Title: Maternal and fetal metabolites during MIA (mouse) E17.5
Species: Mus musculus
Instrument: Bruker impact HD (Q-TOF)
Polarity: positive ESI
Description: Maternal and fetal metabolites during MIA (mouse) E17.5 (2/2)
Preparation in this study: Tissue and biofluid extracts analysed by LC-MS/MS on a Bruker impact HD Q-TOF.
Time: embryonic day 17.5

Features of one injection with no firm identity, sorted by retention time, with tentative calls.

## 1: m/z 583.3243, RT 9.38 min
81.0722 7
95.0844 15 C7H11+
97.0988 10
98.9842 16 H4O4P+
155.0079 100 C3H8O5P+
156.0160 9
171.0163 6
176.9946 6
184.0774 7
197.0817 7
205.2013 7
211.1159 6 C8H19O6+
246.9035 7
248.0815 8
267.2678 8 C18H35O+
297.1256 13 C22H17O+
299.1418 40 C22H19O+
300.1406 7
301.0507 6
317.0525 7
341.3052 67
342.3093 10
356.1698 6
372.8987 6
397.0545 6
421.2644 10
429.3159 12 C24H45O6+
468.3858 7
509.7437 6
514.0842 6
517.2072 6
554.2285 6
565.3127 26
566.1631 6
566.3259 7
583.3176 46 C27H52O11P+ precursor
Interpretation: Tentative composition C27H52O11P+. Another ion of the same compound would help confirm this.

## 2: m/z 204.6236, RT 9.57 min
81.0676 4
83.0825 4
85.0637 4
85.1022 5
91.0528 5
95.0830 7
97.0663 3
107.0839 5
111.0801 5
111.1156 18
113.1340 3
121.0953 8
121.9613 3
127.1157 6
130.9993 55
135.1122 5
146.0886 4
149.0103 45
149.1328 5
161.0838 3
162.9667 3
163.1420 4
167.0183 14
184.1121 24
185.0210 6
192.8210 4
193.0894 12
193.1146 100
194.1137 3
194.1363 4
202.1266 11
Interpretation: Not annotated.

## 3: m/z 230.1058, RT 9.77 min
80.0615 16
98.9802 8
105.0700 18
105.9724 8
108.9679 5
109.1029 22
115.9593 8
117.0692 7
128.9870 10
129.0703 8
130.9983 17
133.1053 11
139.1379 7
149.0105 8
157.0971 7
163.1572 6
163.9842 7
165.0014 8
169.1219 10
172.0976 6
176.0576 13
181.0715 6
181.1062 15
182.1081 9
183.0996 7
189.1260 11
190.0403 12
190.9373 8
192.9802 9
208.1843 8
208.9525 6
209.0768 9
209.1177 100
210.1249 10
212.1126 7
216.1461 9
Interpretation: Fragments with one fitting formula: 169.1219 C10H17O2+, 105.0700 C8H9+.

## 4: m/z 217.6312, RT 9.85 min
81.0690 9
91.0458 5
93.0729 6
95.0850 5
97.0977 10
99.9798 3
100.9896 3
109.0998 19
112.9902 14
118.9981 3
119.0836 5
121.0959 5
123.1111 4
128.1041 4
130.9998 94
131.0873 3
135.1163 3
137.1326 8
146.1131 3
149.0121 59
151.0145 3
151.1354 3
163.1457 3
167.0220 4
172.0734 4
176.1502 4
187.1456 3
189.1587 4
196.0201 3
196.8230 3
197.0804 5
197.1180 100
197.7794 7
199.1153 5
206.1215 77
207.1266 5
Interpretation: Unknown.

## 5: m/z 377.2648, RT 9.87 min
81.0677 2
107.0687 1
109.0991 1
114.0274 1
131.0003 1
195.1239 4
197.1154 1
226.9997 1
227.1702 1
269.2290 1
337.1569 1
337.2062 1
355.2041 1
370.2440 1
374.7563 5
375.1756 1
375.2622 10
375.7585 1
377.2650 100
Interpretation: The ion is C21H38NaO4+. Another ion of the same compound would help confirm this.

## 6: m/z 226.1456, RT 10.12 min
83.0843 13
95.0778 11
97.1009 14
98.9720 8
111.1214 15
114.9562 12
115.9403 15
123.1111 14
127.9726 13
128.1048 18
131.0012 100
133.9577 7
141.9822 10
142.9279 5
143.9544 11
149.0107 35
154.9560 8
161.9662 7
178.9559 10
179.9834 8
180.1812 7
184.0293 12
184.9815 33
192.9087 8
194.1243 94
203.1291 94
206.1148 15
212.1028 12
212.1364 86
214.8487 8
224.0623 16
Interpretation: Unassigned.

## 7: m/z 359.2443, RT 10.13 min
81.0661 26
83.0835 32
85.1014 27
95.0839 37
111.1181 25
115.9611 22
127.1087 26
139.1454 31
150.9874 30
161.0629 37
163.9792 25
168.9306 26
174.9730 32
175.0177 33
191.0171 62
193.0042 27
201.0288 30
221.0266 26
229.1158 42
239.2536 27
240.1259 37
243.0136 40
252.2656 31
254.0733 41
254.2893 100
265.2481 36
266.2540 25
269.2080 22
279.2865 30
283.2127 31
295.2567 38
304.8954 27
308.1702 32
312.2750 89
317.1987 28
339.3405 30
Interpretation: Losses from the precursor: SO3 to 279.2865. Fragments with one fitting formula: 85.1014 C6H13+.

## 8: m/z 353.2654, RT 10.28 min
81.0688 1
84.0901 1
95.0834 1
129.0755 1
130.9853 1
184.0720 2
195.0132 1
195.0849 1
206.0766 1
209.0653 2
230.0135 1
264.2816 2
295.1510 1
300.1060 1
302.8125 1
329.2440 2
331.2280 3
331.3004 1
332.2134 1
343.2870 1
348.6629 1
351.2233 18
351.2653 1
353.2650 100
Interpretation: The ion is C19H38NaO4+. Another ion of the same compound would help confirm this.

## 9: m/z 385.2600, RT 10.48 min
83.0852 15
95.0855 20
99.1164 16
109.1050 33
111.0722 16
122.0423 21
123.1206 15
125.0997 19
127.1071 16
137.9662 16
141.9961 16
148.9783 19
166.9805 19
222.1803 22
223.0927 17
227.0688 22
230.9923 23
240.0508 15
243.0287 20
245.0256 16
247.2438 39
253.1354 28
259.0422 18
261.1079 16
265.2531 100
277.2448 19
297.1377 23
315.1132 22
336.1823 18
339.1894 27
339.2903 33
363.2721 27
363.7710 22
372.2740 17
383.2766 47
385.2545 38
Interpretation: Fragments with one fitting formula: 99.1164 C7H15+, 95.0855 C7H11+, 83.0852 C6H11+.

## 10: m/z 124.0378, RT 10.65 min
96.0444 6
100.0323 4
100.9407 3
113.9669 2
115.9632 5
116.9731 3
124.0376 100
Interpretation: Tentative composition C6H6NO2+. This scan alone may not settle the call.

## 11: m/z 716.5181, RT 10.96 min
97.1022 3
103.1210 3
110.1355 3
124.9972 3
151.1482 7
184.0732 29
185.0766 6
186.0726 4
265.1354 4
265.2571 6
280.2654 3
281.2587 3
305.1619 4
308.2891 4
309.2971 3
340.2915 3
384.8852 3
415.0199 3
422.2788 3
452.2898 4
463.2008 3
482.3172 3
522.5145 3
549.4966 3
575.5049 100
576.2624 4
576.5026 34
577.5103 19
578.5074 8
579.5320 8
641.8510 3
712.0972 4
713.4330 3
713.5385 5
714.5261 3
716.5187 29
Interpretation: The ion is C39H75NO8P+.

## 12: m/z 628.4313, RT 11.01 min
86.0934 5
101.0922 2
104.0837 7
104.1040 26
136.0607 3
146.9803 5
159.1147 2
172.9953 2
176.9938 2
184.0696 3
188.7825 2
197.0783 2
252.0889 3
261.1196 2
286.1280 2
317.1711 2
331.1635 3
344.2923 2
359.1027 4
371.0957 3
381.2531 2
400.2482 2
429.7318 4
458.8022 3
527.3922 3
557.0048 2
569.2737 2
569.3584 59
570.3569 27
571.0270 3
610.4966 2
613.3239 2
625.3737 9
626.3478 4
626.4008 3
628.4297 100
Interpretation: Tentative composition C32H64NNaO7P+. Another ion of the same compound would help confirm this.

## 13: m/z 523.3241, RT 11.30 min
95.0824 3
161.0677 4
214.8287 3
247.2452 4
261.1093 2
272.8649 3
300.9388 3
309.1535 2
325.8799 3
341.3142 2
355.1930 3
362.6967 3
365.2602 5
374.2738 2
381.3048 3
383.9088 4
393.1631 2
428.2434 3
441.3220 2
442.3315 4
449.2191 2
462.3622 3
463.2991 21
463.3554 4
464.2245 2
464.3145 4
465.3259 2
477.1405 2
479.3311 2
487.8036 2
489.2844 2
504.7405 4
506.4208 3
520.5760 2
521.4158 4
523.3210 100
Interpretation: Losses from the precursor: CO2 to 479.3311, C2H4O2 to 463.2991.

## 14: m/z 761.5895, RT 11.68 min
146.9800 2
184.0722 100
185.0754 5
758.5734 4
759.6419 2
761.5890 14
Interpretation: Probably PC 34:1, C42H82NO8P, as [M+H]+. What was isolated is the M+1 isotope of that ion.

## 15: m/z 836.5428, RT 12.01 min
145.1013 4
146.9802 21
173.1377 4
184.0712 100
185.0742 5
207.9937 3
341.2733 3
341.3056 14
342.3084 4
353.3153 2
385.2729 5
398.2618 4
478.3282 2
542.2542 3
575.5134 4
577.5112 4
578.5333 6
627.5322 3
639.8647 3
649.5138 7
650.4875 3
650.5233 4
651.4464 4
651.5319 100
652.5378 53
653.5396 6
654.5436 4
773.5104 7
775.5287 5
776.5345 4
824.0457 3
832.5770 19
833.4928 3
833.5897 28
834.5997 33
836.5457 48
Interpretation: Likely formula C46H78NO10P ([M+H]+, ion C46H79NO10P+).

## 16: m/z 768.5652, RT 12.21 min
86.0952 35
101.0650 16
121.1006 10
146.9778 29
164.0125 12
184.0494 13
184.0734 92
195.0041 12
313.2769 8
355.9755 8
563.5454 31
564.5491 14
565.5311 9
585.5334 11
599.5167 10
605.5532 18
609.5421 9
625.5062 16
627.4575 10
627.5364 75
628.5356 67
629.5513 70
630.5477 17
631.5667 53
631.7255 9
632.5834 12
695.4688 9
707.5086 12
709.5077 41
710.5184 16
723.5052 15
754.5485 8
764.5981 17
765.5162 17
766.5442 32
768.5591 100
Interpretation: Losses from the precursor: C2H7N to 723.5052. Fragments with one fitting formula: 121.1006 C9H13+, 86.0952 C5H12N+.
